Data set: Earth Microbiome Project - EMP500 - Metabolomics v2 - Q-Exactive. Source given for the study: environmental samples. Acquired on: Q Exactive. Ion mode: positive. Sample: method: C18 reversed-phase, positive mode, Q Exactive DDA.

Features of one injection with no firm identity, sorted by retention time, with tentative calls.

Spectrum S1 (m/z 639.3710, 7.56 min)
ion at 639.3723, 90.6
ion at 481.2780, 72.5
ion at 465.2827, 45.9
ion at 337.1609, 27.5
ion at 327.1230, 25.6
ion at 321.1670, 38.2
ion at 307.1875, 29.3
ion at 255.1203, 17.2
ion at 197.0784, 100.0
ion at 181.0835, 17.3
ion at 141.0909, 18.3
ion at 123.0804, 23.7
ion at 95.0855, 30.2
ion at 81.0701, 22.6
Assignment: Fragments with one fitting formula: 141.0909 C8H13O2+, 123.0804 C8H11O+, 95.0855 C7H11+, 81.0701 C6H9+.

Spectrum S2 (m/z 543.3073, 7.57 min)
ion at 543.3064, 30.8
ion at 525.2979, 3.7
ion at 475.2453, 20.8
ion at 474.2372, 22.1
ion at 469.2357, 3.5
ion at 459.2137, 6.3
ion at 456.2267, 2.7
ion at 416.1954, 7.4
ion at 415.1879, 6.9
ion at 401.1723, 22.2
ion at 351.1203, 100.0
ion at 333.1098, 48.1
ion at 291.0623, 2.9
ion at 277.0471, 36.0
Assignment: Losses from the precursor: C5H8 to 475.2453. Tentative formulas, best first: C28H48O8P+ 0.71; C33H44NaO5+ 0.12. If right, neutral C28H47O8P, [M+H]+. Assuming C28H48O8P+: assigned ions: 475.2453 C23H40O8P+, 459.2137 C22H36O8P+, 415.1879 C20H32O7P+, 401.1723 C19H30O7P+, 351.1203 C14H24O8P+, 333.1098 C14H22O7P+, 277.0471 C10H14O7P+.

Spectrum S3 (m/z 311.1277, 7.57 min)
ion at 311.1277, 27.6 precursor
ion at 255.0652, 99.3 C15H11O4+
ion at 233.0809, 5.6 C13H13O4+
ion at 195.0287, 100.0
ion at 177.0182, 43.5 C9H5O4+
ion at 109.0284, 3.7
Assignment: Ion formula probably C19H19O4+. May be an in-source fragment. (p = 0.52)

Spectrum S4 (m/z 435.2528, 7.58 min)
ion at 379.1901, 11.9 C24H27O4+
ion at 311.1277, 100.0 C19H19O4+
ion at 255.0651, 92.7 C15H11O4+
ion at 233.0807, 3.9
ion at 219.1014, 5.1 C13H15O3+
ion at 195.0287, 33.9
ion at 177.0181, 19.0 C9H5O4+
ion at 105.0334, 6.4 C7H5O+
Assignment: Likely formula C28H34O4 ([M+H]+, ion C28H35O4+). Class: Benzene and substituted derivatives. (p = 0.72)

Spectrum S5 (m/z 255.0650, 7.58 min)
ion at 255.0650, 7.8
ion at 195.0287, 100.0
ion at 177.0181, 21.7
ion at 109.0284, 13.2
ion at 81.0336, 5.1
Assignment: Ion formula probably C15H11O4+. May be an in-source fragment. Some main peaks are unassigned, so the spectrum may be mixed.

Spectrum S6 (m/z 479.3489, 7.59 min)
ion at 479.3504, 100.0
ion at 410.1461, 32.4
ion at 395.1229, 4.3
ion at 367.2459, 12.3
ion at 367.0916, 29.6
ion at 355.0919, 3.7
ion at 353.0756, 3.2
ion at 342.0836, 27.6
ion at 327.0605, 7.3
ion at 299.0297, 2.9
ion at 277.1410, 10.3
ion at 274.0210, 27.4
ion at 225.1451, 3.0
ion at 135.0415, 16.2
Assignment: Unassigned.

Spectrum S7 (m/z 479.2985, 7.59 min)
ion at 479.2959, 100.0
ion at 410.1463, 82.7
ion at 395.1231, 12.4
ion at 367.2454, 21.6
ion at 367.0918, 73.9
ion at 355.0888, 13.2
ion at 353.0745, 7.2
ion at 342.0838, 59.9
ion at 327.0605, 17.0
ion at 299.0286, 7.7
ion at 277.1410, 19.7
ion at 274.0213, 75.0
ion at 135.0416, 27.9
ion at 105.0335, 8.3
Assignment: No annotation.

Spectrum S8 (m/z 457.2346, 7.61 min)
ion at 457.2380, 26.3 precursor
ion at 389.1723, 20.9 C23H26NaO4+
ion at 388.1646, 100.0 C23H25NaO4+•
ion at 387.1582, 5.3
ion at 373.1416, 13.1 C22H22NaO4+
ion at 345.1097, 79.7 C20H18NaO4+
ion at 333.1098, 86.0 C19H18NaO4+
ion at 332.1021, 9.1
ion at 320.1020, 19.1 C18H17NaO4+•
ion at 317.0786, 5.9 C18H14NaO4+
ion at 289.0480, 5.3 C16H10NaO4+
ion at 277.0472, 17.3 C15H10NaO4+
ion at 265.0472, 6.2 C14H10NaO4+
ion at 252.0391, 7.6
Assignment: Ion formula probably C28H34NaO4+. Class: Benzene and substituted derivatives. Another ion of the same compound would help confirm this. (p = 0.78)

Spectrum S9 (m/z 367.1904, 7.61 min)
ion at 367.1903, 4.7 precursor
ion at 311.1277, 100.0 C19H19O4+
ion at 297.2786, 2.4
ion at 255.0652, 95.7 C15H11O4+
ion at 243.0646, 2.6
ion at 233.0809, 4.9 C13H13O4+
ion at 195.0287, 46.2
ion at 177.0182, 23.9 C9H5O4+
Assignment: [M+H]+ of C23H26O4; a weak lead is Clusiaphenone B, CC(C)=CCc1c(O)c(CC=C(C)C)c(O)c(C(=O)c2ccccc2)c1O or something close to it. Class: Benzene and substituted derivatives. (p = 0.50).
Structure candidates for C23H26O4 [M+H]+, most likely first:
Clusiaphenone B, CC(C)=CCc1c(O)c(CC=C(C)C)c(O)c(C(=O)c2ccccc2)c1O (0.30)
not listed (0.70)

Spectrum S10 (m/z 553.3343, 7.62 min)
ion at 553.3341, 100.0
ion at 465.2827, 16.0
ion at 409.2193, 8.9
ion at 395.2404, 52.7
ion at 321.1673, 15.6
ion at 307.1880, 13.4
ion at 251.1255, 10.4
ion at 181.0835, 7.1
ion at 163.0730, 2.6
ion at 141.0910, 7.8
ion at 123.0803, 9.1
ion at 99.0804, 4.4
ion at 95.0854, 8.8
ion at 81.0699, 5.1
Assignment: Fragments with one fitting formula: 141.0910 C8H13O2+, 123.0803 C8H11O+, 99.0804 C6H11O+, 95.0854 C7H11+, 81.0699 C6H9+. Tentative formulas, best first: C28H50NaO9+ 0.28.

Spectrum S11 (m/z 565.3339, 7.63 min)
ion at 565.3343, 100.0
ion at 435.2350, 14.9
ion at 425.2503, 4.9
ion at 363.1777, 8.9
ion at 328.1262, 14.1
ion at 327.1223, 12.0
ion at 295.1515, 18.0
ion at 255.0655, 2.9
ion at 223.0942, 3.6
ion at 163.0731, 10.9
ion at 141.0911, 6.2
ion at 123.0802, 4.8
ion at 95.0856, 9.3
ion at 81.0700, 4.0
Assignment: Fragments with one fitting formula: 141.0911 C8H13O2+, 123.0802 C8H11O+, 95.0856 C7H11+, 81.0700 C6H9+.

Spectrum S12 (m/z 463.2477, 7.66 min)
ion at 463.2468, 16.1 precursor
ion at 341.2110, 10.0 C22H29O3+
ion at 339.1225, 10.7 C20H19O5+
ion at 287.1640, 8.6 C18H23O3+
ion at 231.1018, 2.1
ion at 219.1017, 5.3 C13H15O3+
ion at 217.0860, 100.0 C13H13O3+
ion at 199.0754, 3.3
ion at 175.0753, 11.2 C11H11O2+
ion at 175.0390, 8.9 C10H7O3+
ion at 105.0335, 40.4 C7H5O+
ion at 69.0701, 3.3
Assignment: Ion formula probably C29H35O5+. (p = 0.61)

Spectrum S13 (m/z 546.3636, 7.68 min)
ion at 385.2225, 3.6
ion at 367.2112, 20.6
ion at 285.2059, 10.8 C16H29O4+
ion at 227.1279, 6.3 C12H19O4+
ion at 159.1016, 20.4 C8H15O3+
ion at 141.0909, 99.4 C8H13O2+
ion at 123.0803, 100.0 C8H11O+
ion at 105.0335, 4.4 C7H5O+
ion at 104.1070, 6.2 C5H14NO+
ion at 99.0804, 37.7 C6H11O+
ion at 95.0855, 54.2 C7H11+
ion at 87.0441, 29.4 C4H7O2+
ion at 81.0700, 39.7 C6H9+
ion at 67.0546, 3.1
Assignment: Ion formula probably C28H52NO9+. (p = 0.80)

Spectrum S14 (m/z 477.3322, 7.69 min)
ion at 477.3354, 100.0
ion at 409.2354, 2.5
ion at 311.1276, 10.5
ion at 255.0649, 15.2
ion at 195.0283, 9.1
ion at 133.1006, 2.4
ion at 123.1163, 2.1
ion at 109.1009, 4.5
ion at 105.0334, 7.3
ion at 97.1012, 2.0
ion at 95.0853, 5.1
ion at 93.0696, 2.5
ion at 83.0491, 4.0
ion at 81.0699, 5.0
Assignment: Fragments with one fitting formula: 123.1163 C9H15+, 109.1009 C8H13+, 97.1012 C7H13+, 95.0853 C7H11+, 93.0696 C7H9+, 83.0491 C5H7O+, 81.0699 C6H9+.

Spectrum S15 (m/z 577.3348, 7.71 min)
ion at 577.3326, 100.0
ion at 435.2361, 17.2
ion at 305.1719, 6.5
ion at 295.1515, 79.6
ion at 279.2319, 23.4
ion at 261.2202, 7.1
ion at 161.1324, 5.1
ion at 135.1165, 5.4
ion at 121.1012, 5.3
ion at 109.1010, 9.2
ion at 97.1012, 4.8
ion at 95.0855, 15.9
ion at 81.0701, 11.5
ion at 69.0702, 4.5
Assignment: Fragments with one fitting formula: 161.1324 C12H17+, 109.1010 C8H13+, 97.1012 C7H13+, 95.0855 C7H11+, 81.0701 C6H9+, 69.0702 C5H9+. Tentative formulas, best first: C30H50NaO9+ 0.28.

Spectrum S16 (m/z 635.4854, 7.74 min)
ion at 635.4860, 100.0 precursor
ion at 554.0150, 2.0
ion at 409.4627, 2.2
ion at 363.2554, 2.0
ion at 339.2503, 4.2 C18H36NaO4+
ion at 337.2346, 39.6 C18H34NaO4+
ion at 335.2212, 3.1 C20H31O4+
ion at 319.2243, 13.7 C18H32NaO3+
ion at 195.0282, 2.2
ion at 137.0233, 2.8 C7H5O3+
ion at 107.0854, 2.8 C8H11+
ion at 95.0855, 6.2 C7H11+
ion at 91.8672, 2.8
ion at 81.0700, 2.4 C6H9+
Assignment: Ion formula probably C36H68NaO7+. (p = 0.77)

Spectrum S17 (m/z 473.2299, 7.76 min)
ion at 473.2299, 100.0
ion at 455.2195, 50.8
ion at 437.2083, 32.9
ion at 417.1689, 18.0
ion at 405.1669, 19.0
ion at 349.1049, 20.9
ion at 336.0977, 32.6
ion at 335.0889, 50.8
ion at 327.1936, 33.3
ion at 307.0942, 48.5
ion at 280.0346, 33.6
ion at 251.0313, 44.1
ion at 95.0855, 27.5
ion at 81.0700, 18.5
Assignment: Losses from the precursor: H2O to 455.2195, 2 H2O to 437.2083, C5H8 to 405.1669. Tentative formulas, best first: C23H38O8P+ 0.70; C28H34NaO5+ 0.27. Assuming C23H38O8P+: assigned ions: 455.2195 C23H36O7P+, 437.2083 C23H34O6P+, 405.1669 C18H30O8P+, 349.1049 C14H22O8P+, 335.0889 C13H20O8P+, 327.1936 C14H32O6P+, 307.0942 C12H20O7P+, 251.0313 C8H12O7P+, 95.0855 C7H11+, 81.0700 C6H9+.

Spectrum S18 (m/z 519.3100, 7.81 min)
ion at 519.3156, 12.3 precursor
ion at 327.1227, 82.6 C19H19O5+
ion at 311.1276, 70.8 C19H19O4+
ion at 309.1121, 41.0 C19H17O4+
ion at 295.0969, 10.7 C18H15O4+
ion at 257.0806, 9.8 C15H13O4+
ion at 255.0651, 100.0 C15H11O4+
ion at 231.0658, 11.4 C13H11O4+
ion at 217.0860, 21.7 C13H13O3+
ion at 195.0288, 53.0 C9H7O5+
ion at 105.0335, 62.0 C7H5O+
ion at 95.0855, 17.0 C7H11+
ion at 81.0700, 21.8 C6H9+
ion at 69.0702, 11.9 C5H9+
Assignment: Likely formula C33H42O5 ([M+H]+, ion C33H43O5+). (p = 0.81)

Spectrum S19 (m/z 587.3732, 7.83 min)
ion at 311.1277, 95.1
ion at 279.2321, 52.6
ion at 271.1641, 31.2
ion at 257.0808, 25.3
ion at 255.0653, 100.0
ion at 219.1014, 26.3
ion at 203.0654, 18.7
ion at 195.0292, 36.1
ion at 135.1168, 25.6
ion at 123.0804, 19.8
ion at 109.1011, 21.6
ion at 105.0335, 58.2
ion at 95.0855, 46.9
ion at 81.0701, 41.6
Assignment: Tentative formulas, best first: C38H51O5+ 0.81. Assuming C38H51O5+: fragments: 311.1277 C19H19O4+, 279.2321 C18H31O2+, 257.0808 C15H13O4+, 255.0653 C15H11O4+, 219.1014 C13H15O3+, 195.0292 C9H7O5+, 123.0804 C8H11O+, 109.1011 C8H13+, 105.0335 C7H5O+, 95.0855 C7H11+, 81.0701 C6H9+.

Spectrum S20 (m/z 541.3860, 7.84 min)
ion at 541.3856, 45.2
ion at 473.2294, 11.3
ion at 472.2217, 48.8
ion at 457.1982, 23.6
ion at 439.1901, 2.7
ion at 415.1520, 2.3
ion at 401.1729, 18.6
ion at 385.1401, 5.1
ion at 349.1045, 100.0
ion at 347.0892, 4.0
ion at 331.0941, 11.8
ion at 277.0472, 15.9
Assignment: The ion is C32H54NaO5+. This scan alone may not settle the call. Some main peaks are unassigned, so the spectrum may be mixed.

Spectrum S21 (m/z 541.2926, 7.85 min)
ion at 541.2928, 18.6 precursor
ion at 473.2296, 15.1 C28H34NaO5+
ion at 472.2218, 38.7 C28H33NaO5+•
ion at 457.1982, 19.8 C27H30NaO5+
ion at 439.1868, 3.0
ion at 402.1815, 3.6
ion at 401.1726, 35.2 C24H26NaO4+
ion at 387.1566, 3.1
ion at 385.1404, 5.1 C23H22NaO4+
ion at 349.1046, 100.0 C19H18NaO5+
ion at 347.0879, 3.5
ion at 331.0941, 20.8 C19H16NaO4+
ion at 279.0625, 2.9
ion at 277.0471, 25.7 C15H10NaO4+
Assignment: Likely formula C33H42O5 ([M+Na]+, ion C33H42NaO5+). Another ion of the same compound would help confirm this. (p = 0.77)

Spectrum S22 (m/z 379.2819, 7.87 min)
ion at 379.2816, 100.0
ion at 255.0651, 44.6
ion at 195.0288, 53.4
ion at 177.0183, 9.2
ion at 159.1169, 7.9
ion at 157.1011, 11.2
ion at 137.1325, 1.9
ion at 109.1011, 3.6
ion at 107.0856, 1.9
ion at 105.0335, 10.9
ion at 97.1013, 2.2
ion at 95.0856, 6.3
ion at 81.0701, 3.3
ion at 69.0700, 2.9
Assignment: The ion is C21H40NaO4+. Another ion of the same compound would help confirm this.

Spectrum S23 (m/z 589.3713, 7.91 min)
ion at 589.3699, 100.0 precursor
ion at 431.2805, 53.6 C26H39O5+
ion at 339.1783, 34.0 C16H28NaO6+
ion at 311.1282, 6.6 C19H19O4+
ion at 256.0679, 5.6
ion at 255.0645, 9.0 C15H11O4+
ion at 231.1326, 5.5
ion at 181.0836, 25.9 C8H14NaO3+
ion at 147.0393, 6.7
ion at 135.1174, 5.0
ion at 133.0233, 12.6
ion at 109.1014, 6.2 C8H13+
ion at 95.0856, 5.7 C7H11+
ion at 81.0701, 9.3 C6H9+
Assignment: Ion formula probably C32H54NaO8+. (p = 0.66)

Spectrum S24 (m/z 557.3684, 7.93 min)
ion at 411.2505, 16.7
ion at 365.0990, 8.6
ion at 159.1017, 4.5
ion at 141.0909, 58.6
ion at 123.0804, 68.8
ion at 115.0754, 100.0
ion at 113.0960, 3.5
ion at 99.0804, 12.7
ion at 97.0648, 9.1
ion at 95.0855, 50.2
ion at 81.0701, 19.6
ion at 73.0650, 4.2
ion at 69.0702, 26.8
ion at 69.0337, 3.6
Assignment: Tentative formulas, best first: C30H53O9+ 0.75. If right, neutral C30H52O9, [M+H]+. Assuming C30H53O9+: fragment formulas: 159.1017 C8H15O3+, 141.0909 C8H13O2+, 123.0804 C8H11O+, 115.0754 C6H11O2+, 99.0804 C6H11O+, 97.0648 C6H9O+, 95.0855 C7H11+, 81.0701 C6H9+, 73.0650 C4H9O+, 69.0702 C5H9+.

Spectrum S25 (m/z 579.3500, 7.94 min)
ion at 579.3499, 100.0 precursor
ion at 435.2354, 31.5 C22H36NaO7+
ion at 307.1883, 3.5 C16H28NaO4+
ion at 295.1516, 38.4 C14H24NaO5+
ion at 223.0945, 2.6 C10H16NaO4+
ion at 163.0724, 1.3
ion at 141.0909, 2.1 C8H13O2+
ion at 139.0366, 2.4 C5H8NaO3+
ion at 123.0804, 6.4 C8H11O+
ion at 115.0751, 4.7 C6H11O2+
ion at 99.0807, 1.3
ion at 95.0855, 4.4 C7H11+
ion at 81.0701, 2.3 C6H9+
ion at 69.0701, 2.8 C5H9+
Assignment: Likely formula C30H52O9 ([M+Na]+, ion C30H52NaO9+). Another ion of the same compound would help confirm this. (p = 0.74)

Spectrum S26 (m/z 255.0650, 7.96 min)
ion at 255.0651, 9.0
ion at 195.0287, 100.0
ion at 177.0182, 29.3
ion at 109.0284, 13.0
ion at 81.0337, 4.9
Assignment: Ion formula probably C15H11O4+. May be an in-source fragment. Some main peaks are unassigned, so the spectrum may be mixed.

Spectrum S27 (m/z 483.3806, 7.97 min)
ion at 483.3801, 100.0 precursor
ion at 453.3702, 18.2 C29H50NaO2+
ion at 357.2403, 3.4 C21H34NaO3+
ion at 95.0853, 0.6
Assignment: Ion formula probably C30H52NaO3+. (p = 0.72)

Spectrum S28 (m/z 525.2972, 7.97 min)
ion at 525.2979, 8.9 precursor
ion at 457.2345, 11.0 C28H34NaO4+
ion at 456.2268, 25.1 C28H33NaO4+•
ion at 441.2044, 2.5
ion at 413.1718, 12.9 C25H26NaO4+
ion at 401.1722, 15.5 C24H26NaO4+
ion at 388.1642, 2.5
ion at 387.1575, 5.3 C23H24NaO4+
ion at 333.1096, 100.0 C19H18NaO4+
ion at 332.1019, 20.5 C19H17NaO4+•
ion at 331.0944, 4.4 C19H16NaO4+
ion at 317.0781, 10.2 C18H14NaO4+
ion at 289.0471, 16.4 C16H10NaO4+
ion at 277.0470, 15.9 C15H10NaO4+
Assignment: Likely formula C33H42O4 ([M+Na]+, ion C33H42NaO4+). (p = 0.86)

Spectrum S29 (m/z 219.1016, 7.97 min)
ion at 219.1015, 100.0 precursor
ion at 201.0907, 3.9 C13H13O2+
ion at 196.0320, 13.5
ion at 195.0285, 3.9
ion at 181.0494, 90.3
ion at 177.0546, 13.2 C10H9O3+
ion at 163.0388, 76.8 C9H7O3+
ion at 151.0390, 2.3
ion at 135.0439, 20.0 C8H7O2+
ion at 110.0317, 2.5
ion at 109.0284, 4.2 C6H5O2+
ion at 107.0491, 3.2
ion at 79.0544, 3.2
ion at 57.0703, 7.3 C4H9+
Assignment: The ion is C13H15O3+. (p = 1.00)
